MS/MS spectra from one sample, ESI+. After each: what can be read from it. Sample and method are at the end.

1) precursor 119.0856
56.7549:51
60.2726:52
61.8380:53
67.7066:45
72.6472:49
82.5714:49
91.0541:999 C7H7+ (loss of C2H4)
119.0852:554 precursor
Result: The ion is C9H11+. A better scan would help confirm this. Confidence 0.98. Elutes at 264 s.

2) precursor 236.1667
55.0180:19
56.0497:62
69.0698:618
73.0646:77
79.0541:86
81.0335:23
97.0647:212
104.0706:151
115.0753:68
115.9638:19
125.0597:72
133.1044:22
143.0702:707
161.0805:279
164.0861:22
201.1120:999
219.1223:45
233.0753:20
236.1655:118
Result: Low-mass fragments fit 104.0706 C4H10NO2+, 73.0646 C4H9O+, 56.0497 C3H6N+. Elutes at 256 s.

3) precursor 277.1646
67.0543:38
69.0699:61 C5H9+
79.0541:63 C6H7+
81.0698:428 C6H9+
83.0488:60 C5H7O+
85.0284:39
91.0542:50 C7H7+
91.0681:30
93.0697:52 C7H9+
95.0853:39
105.0912:28
109.0647:552 C7H9O+
111.0439:284 C6H7O2+
119.0864:41
127.0752:251 C7H11O2+
130.0652:101
132.0809:43
137.0597:745 C8H9O2+
137.0961:79 C9H13O+
155.0701:249
159.0916:116
170.0603:30
173.0808:999 C8H13O4+
188.0704:35
201.1117:56 C10H17O4+ (loss of C3H8O2)
231.1121:78
241.1431:151 C13H21O4+ (loss of 2 H2O)
259.1522:65
Result: Ion formula probably C13H25O6+. Another ion of the same compound would help confirm this. Confidence 0.89. Elutes at 260 s.

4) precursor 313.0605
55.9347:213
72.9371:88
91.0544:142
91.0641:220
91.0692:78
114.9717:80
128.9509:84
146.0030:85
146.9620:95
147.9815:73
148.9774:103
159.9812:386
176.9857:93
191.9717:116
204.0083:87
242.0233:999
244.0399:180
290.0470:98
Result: Reads as inorganic or metal-containing ion. Confidence 0.80. Elutes at 260 s.

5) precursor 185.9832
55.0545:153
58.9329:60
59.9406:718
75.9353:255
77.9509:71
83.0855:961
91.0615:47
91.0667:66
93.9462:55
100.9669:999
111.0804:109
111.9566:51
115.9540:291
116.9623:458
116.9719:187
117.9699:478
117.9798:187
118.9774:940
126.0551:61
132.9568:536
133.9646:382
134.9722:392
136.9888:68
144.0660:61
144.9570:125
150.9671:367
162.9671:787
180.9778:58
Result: Reads as inorganic or metal-containing ion. Confidence 0.80. Elutes at 252 s.

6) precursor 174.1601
58.0655:48 C3H8N+
71.0855:212 C5H11+
76.0392:238
86.0962:91 C5H12N+ (loss of C3H8N2O)
91.0658:22
99.0803:127 C6H11O+ (loss of C2H9N3)
103.1230:75 C5H15N2+ (loss of C3H5NO)
128.1073:14
129.1021:999 C6H13N2O+ (loss of C2H7N)
156.1016:15
174.1596:63 precursor
Result: Ion formula probably C8H20N3O+. Confidence 0.73. Elutes at 257 s.

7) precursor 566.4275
60.9774:50
69.0698:124 C5H9+
91.9780:50
96.0807:328 C6H10N+
113.1070:138 C6H13N2+
114.0912:979 C6H12NO+
124.8467:61
209.1644:308 C12H21N2O+
217.0598:54 C11H9N2O3+
226.1903:105 C12H24N3O+
227.1752:62 C12H23N2O2+
228.1590:156 C12H22NO3+
236.1730:60
278.9065:62
322.2503:96
548.4165:256 C30H54N5O4+ (loss of H2O)
566.4264:999 precursor
Result: Ion formula probably C30H56N5O5+. Confidence 0.59. Elutes at 261 s.
Structure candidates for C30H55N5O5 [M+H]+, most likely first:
- 48% O=C1CCCCCNC(=O)CCCCCNC(=O)CCCCCNC(=O)CCCCCNC(=O)CCCCCN1
- 52% something else

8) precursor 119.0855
58.0653:54
91.0541:999 C7H7+ (loss of C2H4)
119.0850:468 precursor
Result: The ion is C9H11+. A better scan would help confirm this. Confidence 0.98. Elutes at 253 s.

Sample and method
Sample origin: Mus musculus
MS platform: Q Exactive
Study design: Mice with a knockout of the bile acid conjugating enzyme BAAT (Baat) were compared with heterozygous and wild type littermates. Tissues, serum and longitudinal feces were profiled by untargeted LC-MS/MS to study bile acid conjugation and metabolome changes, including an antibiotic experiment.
Material: blood serum
Genotype: wild type
Extract: 70% methanol
Data set: BAAT knockout mouse metabolome
MassIVE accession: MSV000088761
